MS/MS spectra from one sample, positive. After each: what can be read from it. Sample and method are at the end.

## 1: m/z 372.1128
m_z:262.0376 | I:100 | annotation:C9H12NO6S+ (C7H10O lost)
m_z:245.0113 | I:14 | annotation:C9H9O6S+ (C7H13NO lost)
m_z:372.1158 | I:14
m_z:141.0156 | I:7
m_z:326.0764 | I:6
m_z:273.1436 | I:6
m_z:172.9822 | I:6
m_z:286.3099 | I:5
m_z:241.0988 | I:5
m_z:216.0341 | I:5
m_z:326.1202 | I:5
m_z:355.0832 | I:5 | annotation:C16H19O7S+ (NH3 lost)
m_z:246.0455 | I:5
m_z:180.0093 | I:4
m_z:265.0533 | I:4
m_z:226.9583 | I:4
m_z:125.0228 | I:4
m_z:210.0815 | I:3
-> Ion C16H22NO7S+, likely [M+H]+ of C16H21NO7S; structure open. Likely class: Carboxylic acids and derivatives. A better scan would help confirm this. Confidence 0.88. Retention 2.7 min.

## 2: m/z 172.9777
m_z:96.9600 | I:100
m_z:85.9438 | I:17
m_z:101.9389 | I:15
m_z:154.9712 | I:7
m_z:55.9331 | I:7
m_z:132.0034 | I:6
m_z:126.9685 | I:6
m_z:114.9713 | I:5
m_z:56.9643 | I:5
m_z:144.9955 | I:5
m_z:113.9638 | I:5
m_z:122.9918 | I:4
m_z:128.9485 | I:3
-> Reads as inorganic or metal-containing ion. Confidence 0.80. Retention 2.6 min.

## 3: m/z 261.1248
m_z:261.1238 | I:100 | annotation:precursor
m_z:120.0805 | I:38 | annotation:C8H10N+ (C6H7NO3 lost)
m_z:86.0598 | I:22 | annotation:C4H8NO+ (C10H9NO2 lost)
m_z:215.1186 | I:20
m_z:187.1232 | I:11 | annotation:C12H15N2+ (C2H2O3 lost)
m_z:233.1299 | I:7
m_z:68.0486 | I:4 | annotation:C4H6N+ (C10H11NO3 lost)
m_z:243.1125 | I:4 | annotation:C14H15N2O2+ (H2O lost)
m_z:86.0963 | I:3 | annotation:C5H12N+ (C9H5NO3 lost)
m_z:216.1213 | I:3
m_z:148.0753 | I:3 | annotation:C9H10NO+ (C5H7NO2 lost)
m_z:170.0959 | I:2 | annotation:C12H12N+ (C2H5NO3 lost)
m_z:160.1109 | I:1
m_z:70.0632 | I:1
m_z:93.0690 | I:1
-> [M+H]+ of C14H16N2O3; probably cyclo(-L-Phe-D-6-Hyp), O=C1C(Cc2ccccc2)N=C(O)C2(O)CCCN12 or a near isomer. Likely class: Carboxylic acids and derivatives. Confidence 0.74. Retention 2.6 min.
Ranked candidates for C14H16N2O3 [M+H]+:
- 0.30 cyclo(Phe-4-Hyp), O=C1C(Cc2ccccc2)N=C(O)C2CC(O)CN12
- 0.22 cyclo(-L-Phe-D-6-Hyp), O=C1C(Cc2ccccc2)N=C(O)C2(O)CCCN12
- 0.08 O=C1NC(Cc2ccccc2)C(=O)N2CCC(O)C12
- 0.06 3S-hydroxylcyclo(S-Pro-S-Phe), O=C1NC(Cc2ccccc2)C(=O)N2C(O)CCC12
- 0.34 something else

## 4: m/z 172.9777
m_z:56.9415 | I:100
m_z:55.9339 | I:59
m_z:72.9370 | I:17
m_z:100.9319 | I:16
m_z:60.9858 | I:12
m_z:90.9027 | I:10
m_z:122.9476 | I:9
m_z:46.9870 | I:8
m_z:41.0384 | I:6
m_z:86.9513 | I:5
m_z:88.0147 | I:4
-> Reads as inorganic or metal-containing ion. Confidence 0.80. Retention 2.8 min.

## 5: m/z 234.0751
m_z:137.0218 | I:100
m_z:69.0339 | I:83 | annotation:C4H5O+ (C6H8NNaO3 lost)
m_z:65.0369 | I:77
m_z:44.0486 | I:75 | annotation:C2H6N+ (C8H7NaO4 lost)
m_z:71.0483 | I:57 | annotation:C4H7O+ (C6H6NNaO3 lost)
m_z:57.0689 | I:52 | annotation:C4H9+ (C6H4NNaO4 lost)
m_z:55.0172 | I:20 | annotation:C3H3O+ (C7H10NNaO3 lost)
m_z:43.0528 | I:9
m_z:81.1039 | I:6
-> Ion formula probably C10H13NNaO4+. A better scan would help confirm this. Confidence 0.71. Retention 2.6 min.

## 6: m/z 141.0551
m_z:41.0384 | I:100 | annotation:C3H5+ (C4H4O3 lost)
m_z:55.0178 | I:43 | annotation:C3H3O+ (C4H6O2 lost)
m_z:122.9488 | I:11
m_z:67.0624 | I:11
-> Ion formula probably C7H9O3+. Confidence 0.88. Retention 2.6 min.
Ranked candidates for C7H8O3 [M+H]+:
- 0.06 1-ethenoxyethenyl prop-2-enoate, C=COC(=C)OC(=O)C=C
- 0.03 ethenyl 3-oxopent-4-enoate, C=COC(=O)CC(=O)C=C
- 0.03 prop-2-enoyl but-3-enoate, C=CCC(=O)OC(=O)C=C
- 0.88 something else

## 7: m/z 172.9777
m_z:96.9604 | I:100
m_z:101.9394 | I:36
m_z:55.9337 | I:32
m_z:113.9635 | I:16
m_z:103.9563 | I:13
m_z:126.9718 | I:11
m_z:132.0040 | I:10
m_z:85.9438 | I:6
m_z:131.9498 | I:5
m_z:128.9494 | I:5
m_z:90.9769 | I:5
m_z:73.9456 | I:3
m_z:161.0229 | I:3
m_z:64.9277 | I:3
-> Reads as inorganic or metal-containing ion. Confidence 0.80. Retention 2.7 min.

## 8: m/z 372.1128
m_z:172.9902 | I:100 | annotation:C6H5O4S+ (C10H17NO3 lost)
m_z:245.0118 | I:88 | annotation:C9H9O6S+ (C7H13NO lost)
m_z:262.0366 | I:48 | annotation:C9H12NO6S+ (C7H10O lost)
m_z:122.0272 | I:38 | annotation:C3H8NO2S+
m_z:141.0172 | I:28 | annotation:C6H5O4+
m_z:244.0295 | I:24
m_z:198.0224 | I:24
m_z:74.0054 | I:21 | annotation:C2H4NS+
m_z:216.0334 | I:16
m_z:199.0062 | I:15 | annotation:C8H7O4S+ (C8H15NO3 lost)
m_z:180.0120 | I:10
m_z:226.0155 | I:10 | annotation:C9H8NO4S+ (C7H14O3 lost)
m_z:156.9954 | I:9 | annotation:C6H5O3S+
m_z:189.0933 | I:7 | annotation:C9H17O2S+ (C7H5NO5 lost)
m_z:200.0393 | I:7
m_z:145.0632 | I:6
m_z:125.0208 | I:6
m_z:223.0437 | I:6
-> Ion C16H22NO7S+, likely [M+H]+ of C16H21NO7S; structure open. Likely class: Carboxylic acids and derivatives. Confidence 0.83. Retention 2.6 min.

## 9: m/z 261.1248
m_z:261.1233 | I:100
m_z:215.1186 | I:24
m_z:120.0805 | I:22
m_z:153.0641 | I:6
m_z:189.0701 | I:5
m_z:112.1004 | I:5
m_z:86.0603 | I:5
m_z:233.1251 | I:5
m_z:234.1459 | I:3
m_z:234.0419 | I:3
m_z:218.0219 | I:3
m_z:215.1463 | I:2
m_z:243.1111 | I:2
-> Ion C14H17N2O3+, likely [M+H]+ of C14H16N2O3; structure open. Retention 2.7 min.

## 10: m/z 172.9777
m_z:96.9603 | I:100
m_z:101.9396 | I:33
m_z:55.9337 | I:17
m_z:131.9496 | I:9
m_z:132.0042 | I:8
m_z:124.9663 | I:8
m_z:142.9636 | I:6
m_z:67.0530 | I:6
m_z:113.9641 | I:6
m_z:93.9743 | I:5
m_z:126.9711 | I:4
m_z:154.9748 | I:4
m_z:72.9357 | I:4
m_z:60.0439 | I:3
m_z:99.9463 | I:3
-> Reads as inorganic or metal-containing ion. Confidence 0.80. Retention 2.8 min.

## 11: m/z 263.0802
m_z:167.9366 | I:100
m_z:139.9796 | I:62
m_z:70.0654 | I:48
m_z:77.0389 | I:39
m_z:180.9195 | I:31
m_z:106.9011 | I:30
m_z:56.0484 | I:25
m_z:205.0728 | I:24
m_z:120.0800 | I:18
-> Ion formula C14H12N2NaO2+; adduct and structure open. This ion alone may not settle the call. Some main peaks are unassigned, so the spectrum may be mixed. Retention 2.7 min.

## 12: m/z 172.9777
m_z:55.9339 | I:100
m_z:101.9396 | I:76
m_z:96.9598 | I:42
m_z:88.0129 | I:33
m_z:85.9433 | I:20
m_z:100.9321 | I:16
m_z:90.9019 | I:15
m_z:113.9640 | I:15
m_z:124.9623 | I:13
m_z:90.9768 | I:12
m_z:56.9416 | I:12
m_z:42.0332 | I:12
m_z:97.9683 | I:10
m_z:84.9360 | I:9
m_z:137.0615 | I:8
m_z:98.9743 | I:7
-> Reads as inorganic or metal-containing ion. Confidence 0.80. Retention 2.8 min.

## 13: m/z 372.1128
m_z:172.9895 | I:100 | annotation:C6H5O4S+ (C10H17NO3 lost)
m_z:125.0234 | I:72 | annotation:C6H5O3+
m_z:74.0049 | I:65 | annotation:C2H4NS+
m_z:43.0168 | I:59 | annotation:C2H3O+
m_z:161.0213 | I:51
m_z:88.0747 | I:47 | annotation:C4H10NO+
m_z:110.9881 | I:46
m_z:135.0795 | I:42 | annotation:C9H11O+
m_z:242.0073 | I:41
m_z:86.9899 | I:33 | annotation:C3H3OS+
m_z:113.0233 | I:31 | annotation:C5H5O3+
m_z:121.0633 | I:29
m_z:179.9959 | I:28 | annotation:C4H6NO5S+ (C12H16O2 lost)
m_z:99.0085 | I:24
m_z:109.0640 | I:22 | annotation:C7H9O+
m_z:154.9796 | I:21
m_z:150.0552 | I:19 | annotation:C8H8NO2+
m_z:148.0368 | I:18
-> Ion C16H22NO7S+, likely [M+H]+ of C16H21NO7S; structure open. Likely class: Carboxylic acids and derivatives. A better scan would help confirm this. Confidence 0.87. Retention 2.7 min.

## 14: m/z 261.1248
m_z:120.0801 | I:100 | annotation:C8H10N+ (C6H7NO3 lost)
m_z:86.0595 | I:34 | annotation:C4H8NO+ (C10H9NO2 lost)
m_z:68.0492 | I:34 | annotation:C4H6N+ (C10H11NO3 lost)
m_z:187.1223 | I:13 | annotation:C12H15N2+ (C2H2O3 lost)
m_z:261.1223 | I:11 | annotation:precursor
m_z:170.0973 | I:10
m_z:160.1113 | I:8 | annotation:C11H14N+ (C3H3NO3 lost)
m_z:233.1277 | I:7 | annotation:C13H17N2O2+ (CO lost)
m_z:70.0642 | I:6 | annotation:C4H8N+ (C10H9NO3 lost)
m_z:114.0551 | I:5 | annotation:C5H8NO2+ (C9H9NO lost)
m_z:215.1164 | I:4 | annotation:C13H15N2O+ (CH2O2 lost)
m_z:94.0281 | I:4 | annotation:C5H4NO+ (C9H13NO2 lost)
m_z:158.0963 | I:4
m_z:148.0750 | I:3
m_z:126.0150 | I:3
m_z:146.0586 | I:3
m_z:127.0370 | I:3
-> [M+H]+ of C14H16N2O3; probably cyclo(-L-Phe-D-6-Hyp), O=C1C(Cc2ccccc2)N=C(O)C2(O)CCCN12 or a near isomer. Likely class: Carboxylic acids and derivatives. Confidence 0.71. Retention 2.7 min.
Ranked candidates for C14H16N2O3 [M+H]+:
- 0.30 cyclo(Phe-4-Hyp), O=C1C(Cc2ccccc2)N=C(O)C2CC(O)CN12
- 0.22 cyclo(-L-Phe-D-6-Hyp), O=C1C(Cc2ccccc2)N=C(O)C2(O)CCCN12
- 0.08 O=C1NC(Cc2ccccc2)C(=O)N2CCC(O)C12
- 0.06 3S-hydroxylcyclo(S-Pro-S-Phe), O=C1NC(Cc2ccccc2)C(=O)N2C(O)CCC12
- 0.34 something else

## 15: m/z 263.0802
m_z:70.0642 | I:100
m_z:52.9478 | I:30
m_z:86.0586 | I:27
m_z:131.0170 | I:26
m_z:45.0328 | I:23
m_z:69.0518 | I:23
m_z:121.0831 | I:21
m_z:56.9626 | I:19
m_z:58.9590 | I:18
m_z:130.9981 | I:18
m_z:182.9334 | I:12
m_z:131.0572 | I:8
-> Ion formula C14H12N2NaO2+; adduct and structure open. This ion alone may not settle the call. Retention 2.7 min.

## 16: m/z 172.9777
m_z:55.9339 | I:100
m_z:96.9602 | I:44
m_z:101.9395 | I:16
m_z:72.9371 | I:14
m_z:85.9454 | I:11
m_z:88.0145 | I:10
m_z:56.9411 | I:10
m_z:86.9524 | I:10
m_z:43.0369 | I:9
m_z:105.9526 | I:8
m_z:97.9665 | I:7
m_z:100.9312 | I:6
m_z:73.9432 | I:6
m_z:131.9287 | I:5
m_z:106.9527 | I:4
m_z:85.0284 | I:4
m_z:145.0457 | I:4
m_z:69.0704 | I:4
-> Reads as inorganic or metal-containing ion. Confidence 0.80. Retention 2.7 min.

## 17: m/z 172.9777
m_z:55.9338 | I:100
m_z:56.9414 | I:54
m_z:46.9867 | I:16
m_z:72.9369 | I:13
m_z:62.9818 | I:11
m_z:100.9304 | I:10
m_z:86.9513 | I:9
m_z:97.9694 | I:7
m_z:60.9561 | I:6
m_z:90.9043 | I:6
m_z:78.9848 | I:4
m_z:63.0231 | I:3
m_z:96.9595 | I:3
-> Reads as inorganic or metal-containing ion. Confidence 0.80. Retention 2.7 min.

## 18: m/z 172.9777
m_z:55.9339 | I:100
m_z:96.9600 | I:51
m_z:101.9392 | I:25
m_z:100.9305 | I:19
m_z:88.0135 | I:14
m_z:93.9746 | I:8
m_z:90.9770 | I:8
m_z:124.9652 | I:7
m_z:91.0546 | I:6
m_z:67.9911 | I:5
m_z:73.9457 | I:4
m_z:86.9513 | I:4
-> Reads as inorganic or metal-containing ion. Confidence 0.80. Retention 2.7 min.

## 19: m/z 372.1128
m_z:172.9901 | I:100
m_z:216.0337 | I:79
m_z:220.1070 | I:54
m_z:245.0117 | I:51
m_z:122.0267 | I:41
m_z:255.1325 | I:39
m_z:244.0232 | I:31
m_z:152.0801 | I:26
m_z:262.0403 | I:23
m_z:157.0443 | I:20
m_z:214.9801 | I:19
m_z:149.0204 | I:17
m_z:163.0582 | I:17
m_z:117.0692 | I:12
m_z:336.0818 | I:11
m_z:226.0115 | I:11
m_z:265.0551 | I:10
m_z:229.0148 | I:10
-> Ion formula C16H22NO7S+; adduct and structure open. A better scan would help confirm this. Retention 2.7 min.

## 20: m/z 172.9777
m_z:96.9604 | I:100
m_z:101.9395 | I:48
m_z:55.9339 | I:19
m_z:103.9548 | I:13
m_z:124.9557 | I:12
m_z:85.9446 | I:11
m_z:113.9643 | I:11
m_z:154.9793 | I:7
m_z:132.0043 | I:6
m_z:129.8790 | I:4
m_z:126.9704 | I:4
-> Reads as inorganic or metal-containing ion. Confidence 0.80. Retention 2.7 min.

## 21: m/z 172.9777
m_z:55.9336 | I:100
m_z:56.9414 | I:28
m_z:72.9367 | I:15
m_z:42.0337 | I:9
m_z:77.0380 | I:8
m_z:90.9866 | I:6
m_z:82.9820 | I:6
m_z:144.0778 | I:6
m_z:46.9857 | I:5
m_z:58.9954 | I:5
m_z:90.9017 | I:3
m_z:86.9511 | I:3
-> Reads as inorganic or metal-containing ion. Confidence 0.80. Retention 2.6 min.

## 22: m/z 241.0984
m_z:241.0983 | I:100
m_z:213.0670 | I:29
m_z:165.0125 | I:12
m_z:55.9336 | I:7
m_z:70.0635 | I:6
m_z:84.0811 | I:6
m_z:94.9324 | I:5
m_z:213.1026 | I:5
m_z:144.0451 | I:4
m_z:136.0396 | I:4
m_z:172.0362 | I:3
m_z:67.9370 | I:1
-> Losses from the precursor: CO to 213.1026. Fragments with one fitting formula: 84.0811 C5H10N+. Commonly read as 84.0811 (lysine or pipecolate immonium), though other structures fit. No formula scored well. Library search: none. Retention 2.7 min.

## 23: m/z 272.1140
m_z:132.0443 | I:100 | annotation:C8H6NO+ (C4H12O5 lost)
m_z:77.0385 | I:64 | annotation:C6H5+ (C6H13NO6 lost)
m_z:69.0331 | I:47 | annotation:C4H5O+
m_z:45.0328 | I:44 | annotation:C2H5O+
m_z:94.0628 | I:34
m_z:92.0484 | I:30 | annotation:C6H6N+ (C6H12O6 lost)
m_z:154.0633 | I:29
m_z:43.0174 | I:27 | annotation:C2H3O+
m_z:57.0324 | I:21 | annotation:C3H5O+
m_z:41.0382 | I:21 | annotation:C3H5+
m_z:172.0771 | I:18
m_z:146.0592 | I:17 | annotation:C9H8NO+ (C3H10O5 lost)
m_z:106.0355 | I:14
m_z:43.0530 | I:14
m_z:120.0433 | I:14 | annotation:C7H6NO+ (C5H12O5 lost)
m_z:184.0149 | I:12
m_z:143.0715 | I:9
m_z:128.0493 | I:5 | annotation:C9H6N+ (C3H12O6 lost)
-> Tentatively O=C(O)c1ccccc1NCC(O)C(O)C(O)CO (C12H17NO6, [M+H]+). Likely class: Benzene and substituted derivatives. Confidence 0.70. Retention 2.6 min.
Ranked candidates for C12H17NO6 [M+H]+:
- 0.70 O=C(O)c1ccccc1NCC(O)C(O)C(O)CO
- 0.30 something else

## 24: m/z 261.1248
m_z:120.0806 | I:100 | annotation:C8H10N+ (C6H7NO3 lost)
m_z:86.0603 | I:40 | annotation:C4H8NO+ (C10H9NO2 lost)
m_z:68.0493 | I:37 | annotation:C4H6N+ (C10H11NO3 lost)
m_z:170.0701 | I:10
m_z:187.1237 | I:10
m_z:261.1244 | I:8 | annotation:precursor
m_z:215.1173 | I:7 | annotation:C13H15N2O+ (CH2O2 lost)
m_z:160.1115 | I:7 | annotation:C11H14N+ (C3H3NO3 lost)
m_z:170.0979 | I:6
m_z:158.0963 | I:5 | annotation:C11H12N+ (C3H5NO3 lost)
-> [M+H]+ of C14H16N2O3; probably cyclo(-L-Phe-D-6-Hyp), O=C1C(Cc2ccccc2)N=C(O)C2(O)CCCN12 or a near isomer. Likely class: Carboxylic acids and derivatives. Confidence 0.71. Retention 2.6 min.
Ranked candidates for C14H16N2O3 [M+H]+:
- 0.30 cyclo(Phe-4-Hyp), O=C1C(Cc2ccccc2)N=C(O)C2CC(O)CN12
- 0.22 cyclo(-L-Phe-D-6-Hyp), O=C1C(Cc2ccccc2)N=C(O)C2(O)CCCN12
- 0.08 O=C1NC(Cc2ccccc2)C(=O)N2CCC(O)C12
- 0.06 3S-hydroxylcyclo(S-Pro-S-Phe), O=C1NC(Cc2ccccc2)C(=O)N2C(O)CCC12
- 0.34 something else

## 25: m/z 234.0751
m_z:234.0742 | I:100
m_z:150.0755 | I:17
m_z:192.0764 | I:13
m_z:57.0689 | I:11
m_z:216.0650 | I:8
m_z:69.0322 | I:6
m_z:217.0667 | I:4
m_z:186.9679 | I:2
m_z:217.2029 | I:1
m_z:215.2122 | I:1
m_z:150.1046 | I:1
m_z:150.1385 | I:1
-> Ion formula probably C10H13NNaO4+. A better scan would help confirm this. Retention 2.6 min.

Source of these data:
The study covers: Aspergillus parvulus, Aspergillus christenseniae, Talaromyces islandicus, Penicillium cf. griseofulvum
MS platform: 6545 Q-TOF LC/MS
Project: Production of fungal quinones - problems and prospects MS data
